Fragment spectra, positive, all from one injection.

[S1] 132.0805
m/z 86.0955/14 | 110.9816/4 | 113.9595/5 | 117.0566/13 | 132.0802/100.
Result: Ion formula C9H10N+; adduct and structure open. tR 98 s.

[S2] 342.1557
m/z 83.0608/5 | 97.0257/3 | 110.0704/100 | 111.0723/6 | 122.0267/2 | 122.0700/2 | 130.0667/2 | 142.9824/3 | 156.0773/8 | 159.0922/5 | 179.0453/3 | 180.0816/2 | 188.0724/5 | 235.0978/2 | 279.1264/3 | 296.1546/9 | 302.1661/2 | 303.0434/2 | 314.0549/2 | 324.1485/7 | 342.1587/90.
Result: By mass alone: 110.0704 C5H8N3+. Often a marker: 110.0704 (histidine immonium); isomers are possible. No formula scored well. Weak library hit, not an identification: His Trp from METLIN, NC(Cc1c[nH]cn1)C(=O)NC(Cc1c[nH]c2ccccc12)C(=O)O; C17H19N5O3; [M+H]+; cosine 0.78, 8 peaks. tR 86 s.

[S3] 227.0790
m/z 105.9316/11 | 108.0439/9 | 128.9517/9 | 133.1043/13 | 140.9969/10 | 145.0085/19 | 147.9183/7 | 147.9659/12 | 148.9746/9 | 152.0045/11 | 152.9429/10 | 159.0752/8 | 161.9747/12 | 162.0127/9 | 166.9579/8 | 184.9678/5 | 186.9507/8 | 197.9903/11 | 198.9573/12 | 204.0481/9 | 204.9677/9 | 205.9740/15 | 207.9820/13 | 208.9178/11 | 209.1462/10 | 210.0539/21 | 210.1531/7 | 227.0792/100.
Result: Ion formula C11H12N2NaO2+; adduct and structure open. This ion alone may not settle the call. tR 94 s.

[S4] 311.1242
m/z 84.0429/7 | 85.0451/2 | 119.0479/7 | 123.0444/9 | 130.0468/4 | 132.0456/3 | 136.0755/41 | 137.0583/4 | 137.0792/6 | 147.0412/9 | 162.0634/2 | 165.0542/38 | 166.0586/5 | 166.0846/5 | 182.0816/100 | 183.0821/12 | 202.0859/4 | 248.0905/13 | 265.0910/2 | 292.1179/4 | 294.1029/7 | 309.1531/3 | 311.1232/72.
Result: [M+H]+ of C14H18N2O6; a weak lead is Glutamyltyrosine, NC(CCC(=O)NC(Cc1ccc(O)cc1)C(=O)O)C(=O)O or something close to it. This scan alone may not settle the call. tR 88 s.
Chance of each structure for C14H18N2O6 [M+H]+: Glutamyltyrosine, NC(CCC(=O)NC(Cc1ccc(O)cc1)C(=O)O)C(=O)O 0.40; alpha-Glutamyl-Tyrosine, NC(CCC(=O)O)C(=O)NC(Cc1ccc(O)cc1)C(=O)O 0.06; NC(CCC(=O)NC(Cc1cccc(O)c1)C(=O)O)C(=O)O (in silico) 0.03; other 0.51
Peak assignments: 119.0479: C8H7O+; 123.0444: C7H7O2+; 136.0755: C8H10NO+; 165.0542: C9H9O3+; 182.0816: C9H12NO3+; 202.0859: C12H12NO2+; 248.0905: C13H14NO4+ (CH5NO2 lost); 311.1232: C14H19N2O6+ (precursor)

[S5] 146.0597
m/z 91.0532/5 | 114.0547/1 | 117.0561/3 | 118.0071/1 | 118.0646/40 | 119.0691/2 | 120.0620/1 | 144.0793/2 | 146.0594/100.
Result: Ion formula C9H8NO+; adduct and structure open. This scan alone may not settle the call. tR 97 s.
Peak assignments: 91.0532: C7H7+ (C2HNO lost); 118.0646: C8H8N+ (CO lost); 146.0594: C9H8NO+ (precursor)

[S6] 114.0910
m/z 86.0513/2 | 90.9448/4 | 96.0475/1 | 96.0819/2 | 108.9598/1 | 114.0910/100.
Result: Ion formula probably C6H12NO+. tR 99 s.

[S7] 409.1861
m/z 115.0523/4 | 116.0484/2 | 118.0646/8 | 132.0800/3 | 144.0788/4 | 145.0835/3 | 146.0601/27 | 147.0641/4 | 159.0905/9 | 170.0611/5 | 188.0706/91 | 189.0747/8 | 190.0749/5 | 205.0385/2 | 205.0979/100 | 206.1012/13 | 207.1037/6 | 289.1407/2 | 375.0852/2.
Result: Ion formula C22H25N4O4+; adduct and structure open. tR 95 s.
Peak assignments: 118.0646: C8H8N+; 146.0601: C9H8NO+; 159.0905: C10H11N2+; 188.0706: C11H10NO2+

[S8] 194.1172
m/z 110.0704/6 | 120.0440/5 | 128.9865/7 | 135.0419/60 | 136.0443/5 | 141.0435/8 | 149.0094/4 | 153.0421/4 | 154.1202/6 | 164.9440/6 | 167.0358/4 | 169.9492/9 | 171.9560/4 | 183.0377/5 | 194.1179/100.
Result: Ion formula probably C11H16NO2+. tR 85 s.

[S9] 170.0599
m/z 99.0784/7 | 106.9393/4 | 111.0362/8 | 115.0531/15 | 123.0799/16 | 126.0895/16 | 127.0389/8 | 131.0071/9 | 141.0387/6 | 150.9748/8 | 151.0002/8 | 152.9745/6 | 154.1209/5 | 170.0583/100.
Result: Ion formula probably C11H8NO+. This scan alone may not settle the call. tR 98 s.

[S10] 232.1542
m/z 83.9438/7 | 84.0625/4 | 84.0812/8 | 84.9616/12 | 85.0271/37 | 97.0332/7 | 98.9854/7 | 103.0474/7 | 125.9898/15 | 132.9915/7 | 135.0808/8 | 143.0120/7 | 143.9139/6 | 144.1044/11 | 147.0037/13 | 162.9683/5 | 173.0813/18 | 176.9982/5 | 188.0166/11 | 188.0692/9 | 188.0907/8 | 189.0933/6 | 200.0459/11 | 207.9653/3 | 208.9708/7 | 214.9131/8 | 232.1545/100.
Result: Ion formula probably C11H22NO4+. tR 88 s.

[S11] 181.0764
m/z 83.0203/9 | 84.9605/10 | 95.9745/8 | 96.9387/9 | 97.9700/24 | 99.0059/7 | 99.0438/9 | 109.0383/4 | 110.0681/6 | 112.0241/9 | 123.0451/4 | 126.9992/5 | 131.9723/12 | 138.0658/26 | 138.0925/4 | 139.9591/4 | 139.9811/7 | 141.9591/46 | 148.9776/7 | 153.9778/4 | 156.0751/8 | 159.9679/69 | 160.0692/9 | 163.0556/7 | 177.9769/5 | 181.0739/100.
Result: No formula scored well. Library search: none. tR 89 s.

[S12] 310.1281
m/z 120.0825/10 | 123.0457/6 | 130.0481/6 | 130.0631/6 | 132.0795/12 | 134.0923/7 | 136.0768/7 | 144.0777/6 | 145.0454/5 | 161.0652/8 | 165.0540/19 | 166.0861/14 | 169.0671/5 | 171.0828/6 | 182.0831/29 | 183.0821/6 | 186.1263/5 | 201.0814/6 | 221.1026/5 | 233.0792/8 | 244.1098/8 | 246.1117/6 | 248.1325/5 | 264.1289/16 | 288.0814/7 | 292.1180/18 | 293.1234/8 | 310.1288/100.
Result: Ion formula probably C15H20NO6+. tR 86 s.

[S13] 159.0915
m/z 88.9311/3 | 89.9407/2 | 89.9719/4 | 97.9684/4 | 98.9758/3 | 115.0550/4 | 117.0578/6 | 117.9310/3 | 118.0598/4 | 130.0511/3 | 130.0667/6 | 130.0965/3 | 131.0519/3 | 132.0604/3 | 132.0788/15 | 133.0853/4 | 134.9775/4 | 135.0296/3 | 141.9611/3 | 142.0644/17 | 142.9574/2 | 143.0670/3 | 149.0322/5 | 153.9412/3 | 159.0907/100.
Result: Ion C10H11N2+, likely [M+H]+ of C10H10N2; structure open. tR 94 s.

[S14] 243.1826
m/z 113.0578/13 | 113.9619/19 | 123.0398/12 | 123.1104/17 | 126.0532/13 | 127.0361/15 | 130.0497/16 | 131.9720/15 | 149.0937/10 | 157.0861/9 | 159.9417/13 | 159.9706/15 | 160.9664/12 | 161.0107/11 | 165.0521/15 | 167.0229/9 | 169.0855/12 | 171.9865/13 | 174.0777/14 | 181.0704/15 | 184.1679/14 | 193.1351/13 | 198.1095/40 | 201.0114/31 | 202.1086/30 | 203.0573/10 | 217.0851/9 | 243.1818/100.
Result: No formula scored well. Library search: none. tR 99 s.

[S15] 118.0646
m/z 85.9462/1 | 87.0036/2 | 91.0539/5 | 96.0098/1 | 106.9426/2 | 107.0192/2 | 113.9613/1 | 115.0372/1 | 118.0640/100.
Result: Ion formula C8H8N+; adduct and structure open. This scan alone may not settle the call. tR 96 s.

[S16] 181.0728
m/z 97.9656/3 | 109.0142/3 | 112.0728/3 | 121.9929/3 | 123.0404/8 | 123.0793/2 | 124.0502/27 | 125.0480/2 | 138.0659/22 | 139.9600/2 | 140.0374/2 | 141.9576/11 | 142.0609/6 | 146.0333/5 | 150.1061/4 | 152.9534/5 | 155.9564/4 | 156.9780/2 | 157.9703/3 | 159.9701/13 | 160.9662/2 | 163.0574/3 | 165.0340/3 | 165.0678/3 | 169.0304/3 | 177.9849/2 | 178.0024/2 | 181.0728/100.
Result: Ion formula C7H9N4O2+; adduct and structure open. This scan alone may not settle the call. tR 95 s.

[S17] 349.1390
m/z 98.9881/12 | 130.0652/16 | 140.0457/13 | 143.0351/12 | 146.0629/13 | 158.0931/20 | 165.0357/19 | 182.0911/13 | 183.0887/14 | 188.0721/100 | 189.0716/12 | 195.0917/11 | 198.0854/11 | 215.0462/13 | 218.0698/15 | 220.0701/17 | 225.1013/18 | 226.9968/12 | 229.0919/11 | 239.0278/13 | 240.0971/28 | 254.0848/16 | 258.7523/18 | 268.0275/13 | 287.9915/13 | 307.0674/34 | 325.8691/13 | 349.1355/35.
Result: Ion formula probably C17H21N2O6+. This scan alone may not settle the call. tR 98 s.

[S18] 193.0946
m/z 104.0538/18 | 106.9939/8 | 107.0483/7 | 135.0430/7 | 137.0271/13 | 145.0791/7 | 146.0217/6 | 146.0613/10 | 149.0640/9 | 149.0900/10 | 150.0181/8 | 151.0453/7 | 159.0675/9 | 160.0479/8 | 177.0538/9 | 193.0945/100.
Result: Ion formula probably C8H14N2NaO2+. This scan alone may not settle the call. tR 100 s.

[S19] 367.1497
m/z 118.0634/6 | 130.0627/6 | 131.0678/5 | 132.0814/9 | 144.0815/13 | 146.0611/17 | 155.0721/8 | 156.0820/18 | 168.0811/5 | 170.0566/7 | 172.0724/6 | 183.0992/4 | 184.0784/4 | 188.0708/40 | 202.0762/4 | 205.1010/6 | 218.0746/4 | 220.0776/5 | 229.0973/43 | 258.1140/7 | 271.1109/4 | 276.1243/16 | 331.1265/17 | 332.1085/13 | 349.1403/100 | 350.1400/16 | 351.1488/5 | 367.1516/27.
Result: Ion formula C17H23N2O7+; adduct and structure open. This scan alone may not settle the call. tR 90 s.

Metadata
Organism or sample type: Homo sapiens
Acquired on: maXis 4G
Preparation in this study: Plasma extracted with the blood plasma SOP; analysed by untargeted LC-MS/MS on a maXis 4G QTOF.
Clinical group: liver cirrhosis
Material: blood plasma
Study: Nobel twin study blood plasma
Tags: blood, serum, twins, NAFLD, Cirrhosis
MassIVE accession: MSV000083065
